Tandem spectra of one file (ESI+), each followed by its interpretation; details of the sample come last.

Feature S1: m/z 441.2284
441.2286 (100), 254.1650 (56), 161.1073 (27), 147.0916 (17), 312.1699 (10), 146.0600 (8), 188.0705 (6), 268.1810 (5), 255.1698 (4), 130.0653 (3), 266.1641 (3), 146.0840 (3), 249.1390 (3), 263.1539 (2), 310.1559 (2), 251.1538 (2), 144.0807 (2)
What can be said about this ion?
Small ions: 161.1073 C10H13N2+, 147.0916 C9H11N2+, 130.0653 C9H8N+. Tentative formulas, best first: C27H29N4O2+ (94% of fragment height). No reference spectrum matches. Elutes at 4.5 min.

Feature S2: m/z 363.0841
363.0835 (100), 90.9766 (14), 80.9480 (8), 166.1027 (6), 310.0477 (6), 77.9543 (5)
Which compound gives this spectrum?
Best ion formula, uncertain: C19H16NaO6+. Another ion of the same compound would help confirm this. Elutes at 4.4 min.

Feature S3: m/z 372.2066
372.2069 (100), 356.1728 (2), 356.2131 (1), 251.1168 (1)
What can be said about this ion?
Best ion formula, uncertain: C24H26N3O+. Elutes at 4.3 min.

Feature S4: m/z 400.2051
400.2053 (100, precursor), 268.1805 (11, C17H22N3+), 148.0757 (9, C9H10NO+), 354.2002 (7, C21H28N3S+ (CH2O2 lost)), 133.0318 (6, C5H9O2S+), 160.1122 (5, C11H14N+), 279.1728 (4, C18H21N3+•), 208.1155 (3, C12H18NS+), 61.0110 (2, C2H5S+), 134.0963 (2, C9H12N+), 146.0965 (1, C10H12N+), 280.1799 (1, C18H22N3+), 147.1039 (1, C10H13N+•), 87.0264 (1, C4H7S+), 299.1391 (1), 269.1836 (1), 223.1234 (1, C15H15N2+), 355.2019 (1)
Which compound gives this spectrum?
C22H30N3O2S+; most likely C22H29N3O2S as [M+H]+. No structure assigned. (p = 0.79). Elutes at 4.5 min.
Possible structures for C22H29N3O2S [M+H]+ (probability): CSCCC(N=C(c1ccc(N(C)C)cc1)c1ccc(N(C)C)cc1)C(=O)O (in silico), p=0.20; something else, p=0.80

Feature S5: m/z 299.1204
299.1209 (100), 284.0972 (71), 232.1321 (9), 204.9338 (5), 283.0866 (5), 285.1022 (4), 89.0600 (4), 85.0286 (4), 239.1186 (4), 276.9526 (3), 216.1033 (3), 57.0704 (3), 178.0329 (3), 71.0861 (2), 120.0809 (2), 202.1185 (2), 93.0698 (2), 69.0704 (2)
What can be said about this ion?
Small ions: 89.0600 C4H9O2+, 85.0286 C4H5O2+. Tentative formulas, best first: C17H19N2OS+ (47% of fragment height). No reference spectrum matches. Elutes at 3.9 min.

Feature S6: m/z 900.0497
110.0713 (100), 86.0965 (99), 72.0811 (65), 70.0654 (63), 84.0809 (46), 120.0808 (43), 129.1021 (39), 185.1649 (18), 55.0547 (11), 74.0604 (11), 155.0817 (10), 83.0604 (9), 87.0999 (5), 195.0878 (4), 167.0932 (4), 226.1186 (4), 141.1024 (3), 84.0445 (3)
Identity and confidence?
Small ions: 155.0817 C7H11N2O2+, 129.1021 C6H13N2O+, 120.0808 C8H10N+, 110.0713 C5H8N3+, 86.0965 C5H12N+, 84.0809 C5H10N+, 83.0604 C4H7N2+, 74.0604 C3H8NO+, 72.0811 C4H10N+, 70.0654 C4H8N+, 55.0547 C4H7+. Possible markers: 120.0808 (phenylalanine immonium), 110.0713 (histidine immonium), 86.0965 (leucine or isoleucine immonium). No formula scored well. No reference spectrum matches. Elutes at 4.4 min.

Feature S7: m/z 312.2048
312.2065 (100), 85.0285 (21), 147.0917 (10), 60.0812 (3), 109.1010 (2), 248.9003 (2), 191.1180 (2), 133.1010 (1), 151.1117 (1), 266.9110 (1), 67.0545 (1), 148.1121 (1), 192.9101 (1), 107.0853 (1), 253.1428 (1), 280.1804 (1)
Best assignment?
Small ions: 151.1117 C10H15O+, 147.0917 C9H11N2+, 133.1010 C10H13+, 109.1010 C8H13+, 85.0285 C4H5O2+, 60.0812 C3H10N+. Possible markers: 85.0285 (the acylcarnitine marker). No formula scored well. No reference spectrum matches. Elutes at 4.0 min.

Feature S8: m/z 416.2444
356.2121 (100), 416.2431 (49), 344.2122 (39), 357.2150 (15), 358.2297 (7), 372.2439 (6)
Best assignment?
No formula scored well. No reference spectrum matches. Elutes at 4.3 min.

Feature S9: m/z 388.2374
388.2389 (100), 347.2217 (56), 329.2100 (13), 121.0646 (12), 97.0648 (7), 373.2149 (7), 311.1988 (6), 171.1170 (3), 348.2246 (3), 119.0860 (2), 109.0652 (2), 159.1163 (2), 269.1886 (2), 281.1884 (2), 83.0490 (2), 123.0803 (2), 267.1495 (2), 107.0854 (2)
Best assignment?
Small ions: 171.1170 C13H15+, 121.0646 C8H9O+, 97.0648 C6H9O+. No formula scored well. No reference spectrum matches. Elutes at 4.3 min.

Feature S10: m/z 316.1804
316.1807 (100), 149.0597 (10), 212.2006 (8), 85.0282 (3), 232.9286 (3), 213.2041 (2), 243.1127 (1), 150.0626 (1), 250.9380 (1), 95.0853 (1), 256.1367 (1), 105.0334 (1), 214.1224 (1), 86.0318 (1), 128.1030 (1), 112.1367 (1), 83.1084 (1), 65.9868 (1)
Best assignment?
Small ions: 95.0853 C7H11+, 85.0282 C4H5O2+. No formula scored well. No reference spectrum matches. Elutes at 4.2 min.

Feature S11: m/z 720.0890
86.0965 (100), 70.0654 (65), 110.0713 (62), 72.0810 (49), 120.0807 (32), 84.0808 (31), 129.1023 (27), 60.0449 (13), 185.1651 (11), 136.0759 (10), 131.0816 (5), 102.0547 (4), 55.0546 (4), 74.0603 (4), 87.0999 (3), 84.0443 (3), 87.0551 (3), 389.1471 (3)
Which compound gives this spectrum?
Small ions: 136.0759 C8H10NO+, 129.1023 C6H13N2O+, 120.0807 C8H10N+, 110.0713 C5H8N3+, 86.0965 C5H12N+, 84.0808 C5H10N+, 72.0810 C4H10N+, 70.0654 C4H8N+, 60.0449 C2H6NO+. Possible markers: 120.0807 (phenylalanine immonium), 110.0713 (histidine immonium), 86.0965 (leucine or isoleucine immonium). No formula scored well. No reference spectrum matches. Elutes at 4.5 min.

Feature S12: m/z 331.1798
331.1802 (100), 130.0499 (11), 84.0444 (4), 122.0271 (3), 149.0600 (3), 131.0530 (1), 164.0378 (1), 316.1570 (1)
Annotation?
Tentative formulas, best first: C14H27N4O3S+ (100% of fragment height). The first would be C14H26N4O3S as [M+H]+. Under C14H27N4O3S+: assigned ions: 164.0378 C5H10NO3S+, 149.0600 C9H9O2+, 130.0499 C5H8NO3+, 122.0271 C3H8NO2S+, 84.0444 C4H6NO+. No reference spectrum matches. Elutes at 4.4 min.

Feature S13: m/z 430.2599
430.2595 (100, precursor), 358.2278 (98, C24H28N3+ (C2H4N2O lost)), 359.2313 (13), 370.2291 (6, C25H28N3+ (CH4N2O lost)), 413.2332 (3)
What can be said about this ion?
Best ion formula, uncertain: C26H32N5O+. (p = 0.72). Elutes at 4.6 min.

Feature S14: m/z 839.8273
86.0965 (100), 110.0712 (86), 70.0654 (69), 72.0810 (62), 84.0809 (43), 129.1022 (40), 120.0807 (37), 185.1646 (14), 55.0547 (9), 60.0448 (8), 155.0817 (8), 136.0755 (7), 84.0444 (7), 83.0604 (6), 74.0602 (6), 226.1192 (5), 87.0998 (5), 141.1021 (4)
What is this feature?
Small ions: 155.0817 C7H11N2O2+, 136.0755 C8H10NO+, 129.1022 C6H13N2O+, 120.0807 C8H10N+, 110.0712 C5H8N3+, 86.0965 C5H12N+, 84.0809 C5H10N+, 84.0444 C4H6NO+, 83.0604 C4H7N2+, 74.0602 C3H8NO+, 72.0810 C4H10N+, 70.0654 C4H8N+, 60.0448 C2H6NO+, 55.0547 C4H7+. Possible markers: 120.0807 (phenylalanine immonium), 110.0712 (histidine immonium), 86.0965 (leucine or isoleucine immonium). No formula scored well. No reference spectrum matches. Elutes at 4.4 min.

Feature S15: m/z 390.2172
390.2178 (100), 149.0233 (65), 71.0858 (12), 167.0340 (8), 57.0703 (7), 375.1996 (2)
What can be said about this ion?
Small ions: 71.0858 C5H11+, 57.0703 C4H9+. No formula scored well. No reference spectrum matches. Elutes at 4.0 min.
